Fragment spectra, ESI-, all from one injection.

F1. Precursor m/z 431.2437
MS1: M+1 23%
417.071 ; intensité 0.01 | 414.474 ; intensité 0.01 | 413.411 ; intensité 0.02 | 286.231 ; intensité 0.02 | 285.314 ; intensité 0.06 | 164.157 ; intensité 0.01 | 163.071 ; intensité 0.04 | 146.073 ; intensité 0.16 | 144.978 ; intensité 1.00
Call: Candidate ion formulas, none certain: C25H35O6- 0.87. Top candidate: [M-H]- of C25H36O6. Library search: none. RT = 82.8 min Collision energy 35.

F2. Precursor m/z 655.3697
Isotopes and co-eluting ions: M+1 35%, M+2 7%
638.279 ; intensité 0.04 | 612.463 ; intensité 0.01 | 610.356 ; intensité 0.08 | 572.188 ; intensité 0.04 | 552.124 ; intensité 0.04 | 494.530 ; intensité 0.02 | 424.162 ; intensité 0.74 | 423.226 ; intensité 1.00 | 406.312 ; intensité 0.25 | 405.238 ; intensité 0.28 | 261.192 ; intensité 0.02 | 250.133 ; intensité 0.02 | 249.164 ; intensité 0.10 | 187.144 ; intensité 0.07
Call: Formula: undetermined. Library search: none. RT = 82.9 min Collision energy 35.

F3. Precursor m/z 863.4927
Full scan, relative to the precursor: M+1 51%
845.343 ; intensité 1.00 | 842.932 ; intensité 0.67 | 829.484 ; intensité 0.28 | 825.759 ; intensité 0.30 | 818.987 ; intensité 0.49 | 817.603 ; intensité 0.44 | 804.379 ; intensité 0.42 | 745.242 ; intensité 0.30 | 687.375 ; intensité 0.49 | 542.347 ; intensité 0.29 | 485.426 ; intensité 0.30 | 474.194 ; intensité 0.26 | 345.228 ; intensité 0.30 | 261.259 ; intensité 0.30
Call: Main product ions: 687.375 C31H60O14P-, 345.228 C18H33O6-, 261.259 C19H33-. Best ion formula, uncertain: C43H76O15P-. Much of the strong signal is not assigned to this ion. RT = 83.0 min Collision energy 35.

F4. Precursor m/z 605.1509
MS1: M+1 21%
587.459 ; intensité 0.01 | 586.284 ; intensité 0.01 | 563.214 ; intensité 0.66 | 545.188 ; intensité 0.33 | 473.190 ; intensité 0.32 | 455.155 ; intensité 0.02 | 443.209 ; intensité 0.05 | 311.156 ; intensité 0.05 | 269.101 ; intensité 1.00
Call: Best ion formula, uncertain: C28H29O15-. A better scan would help confirm this. Much of the strong signal is not assigned to this ion. RT = 83.0 min Collision energy 35.

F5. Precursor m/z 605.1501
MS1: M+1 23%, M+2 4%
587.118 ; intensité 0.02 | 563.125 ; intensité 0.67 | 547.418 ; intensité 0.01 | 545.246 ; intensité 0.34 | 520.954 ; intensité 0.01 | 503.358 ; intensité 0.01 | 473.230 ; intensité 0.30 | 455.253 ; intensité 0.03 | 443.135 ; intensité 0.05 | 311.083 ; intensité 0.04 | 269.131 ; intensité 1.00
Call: Best ion formula, uncertain: C28H29O15-. A better scan would help confirm this. Much of the strong signal is not assigned to this ion. RT = 83.1 min Collision energy 35.

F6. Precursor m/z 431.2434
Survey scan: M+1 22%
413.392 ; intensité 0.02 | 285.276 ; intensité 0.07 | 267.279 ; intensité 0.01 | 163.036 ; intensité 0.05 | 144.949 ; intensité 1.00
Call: Best ion formula, uncertain: C25H35O6-. A better scan would help confirm this. Much of the strong signal is not assigned to this ion. RT = 83.1 min Collision energy 35.

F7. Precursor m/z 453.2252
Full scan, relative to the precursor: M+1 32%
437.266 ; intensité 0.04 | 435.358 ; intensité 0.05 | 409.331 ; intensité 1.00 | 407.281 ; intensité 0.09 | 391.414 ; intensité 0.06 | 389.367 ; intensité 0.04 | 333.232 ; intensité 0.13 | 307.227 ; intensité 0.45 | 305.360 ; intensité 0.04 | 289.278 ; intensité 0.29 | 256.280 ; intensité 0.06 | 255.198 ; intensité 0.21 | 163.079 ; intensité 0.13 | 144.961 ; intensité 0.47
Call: Best ion formula, uncertain: C25H34NaO6-. Another ion of the same compound would help confirm this. Much of the strong signal is not assigned to this ion. RT = 83.1 min Collision energy 35.

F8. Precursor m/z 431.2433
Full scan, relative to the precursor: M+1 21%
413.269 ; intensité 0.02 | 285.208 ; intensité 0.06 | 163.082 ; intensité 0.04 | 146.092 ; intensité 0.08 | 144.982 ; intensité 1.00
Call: Best ion formula, uncertain: C25H35O6-. A better scan would help confirm this. Much of the strong signal is not assigned to this ion. RT = 83.2 min Collision energy 35.

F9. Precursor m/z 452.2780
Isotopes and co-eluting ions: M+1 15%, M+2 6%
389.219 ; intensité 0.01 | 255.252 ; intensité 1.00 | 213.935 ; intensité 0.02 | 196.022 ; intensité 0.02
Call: Best ion formula, uncertain: C21H43NO7P-. A better scan would help confirm this. RT = 83.2 min Collision energy 35.

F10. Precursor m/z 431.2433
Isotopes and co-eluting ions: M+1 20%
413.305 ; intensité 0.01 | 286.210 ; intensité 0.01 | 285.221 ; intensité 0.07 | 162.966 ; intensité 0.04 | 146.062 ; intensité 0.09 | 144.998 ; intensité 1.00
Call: Best ion formula, uncertain: C25H35O6-. A better scan would help confirm this. Much of the strong signal is not assigned to this ion. RT = 83.3 min Collision energy 35.

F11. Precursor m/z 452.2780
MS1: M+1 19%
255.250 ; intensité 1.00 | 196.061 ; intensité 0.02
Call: Best ion formula, uncertain: C21H43NO7P-. A better scan would help confirm this. RT = 83.3 min Collision energy 35.

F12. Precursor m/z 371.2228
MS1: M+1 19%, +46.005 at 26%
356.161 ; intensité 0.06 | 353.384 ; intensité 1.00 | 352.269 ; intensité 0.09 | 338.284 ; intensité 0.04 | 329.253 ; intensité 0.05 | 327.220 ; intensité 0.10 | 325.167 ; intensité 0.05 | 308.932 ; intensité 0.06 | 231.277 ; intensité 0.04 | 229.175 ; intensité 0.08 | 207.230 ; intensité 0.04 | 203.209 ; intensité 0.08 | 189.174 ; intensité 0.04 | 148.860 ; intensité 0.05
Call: Best ion formula, uncertain: C23H31O4-. A better scan would help confirm this. Much of the strong signal is not assigned to this ion. RT = 83.3 min Collision energy 35.

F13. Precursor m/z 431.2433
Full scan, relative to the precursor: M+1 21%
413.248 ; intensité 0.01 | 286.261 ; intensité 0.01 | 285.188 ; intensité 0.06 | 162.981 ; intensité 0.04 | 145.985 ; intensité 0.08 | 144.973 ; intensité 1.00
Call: Best ion formula, uncertain: C25H35O6-. A better scan would help confirm this. Much of the strong signal is not assigned to this ion. RT = 83.3 min Collision energy 35.

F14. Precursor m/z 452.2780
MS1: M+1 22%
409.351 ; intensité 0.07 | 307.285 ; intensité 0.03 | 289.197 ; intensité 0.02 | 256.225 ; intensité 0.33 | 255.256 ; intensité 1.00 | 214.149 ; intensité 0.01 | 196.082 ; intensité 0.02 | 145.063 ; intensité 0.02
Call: Best ion formula, uncertain: C21H43NO7P-. A better scan would help confirm this. RT = 83.3 min Collision energy 35.

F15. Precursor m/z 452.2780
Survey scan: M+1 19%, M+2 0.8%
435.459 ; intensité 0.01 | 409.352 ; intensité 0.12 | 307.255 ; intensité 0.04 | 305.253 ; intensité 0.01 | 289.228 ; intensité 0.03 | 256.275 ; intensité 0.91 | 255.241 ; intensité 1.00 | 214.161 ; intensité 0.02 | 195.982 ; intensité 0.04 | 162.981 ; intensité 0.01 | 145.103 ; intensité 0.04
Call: Best ion formula, uncertain: C21H43NO7P-. A better scan would help confirm this. RT = 83.4 min Collision energy 35.

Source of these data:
Listed for the study as a whole: Petroselinum crispum, blank sample
Mass spectrometer: LTQ-FT (Thermo Fisher Scientific)
Sample metadata: treatment: greenhouse grown; tissue: shoot; organism: Petroselinum crispum; cultivar: Paramount
Study: LC-MS analysis of parsley
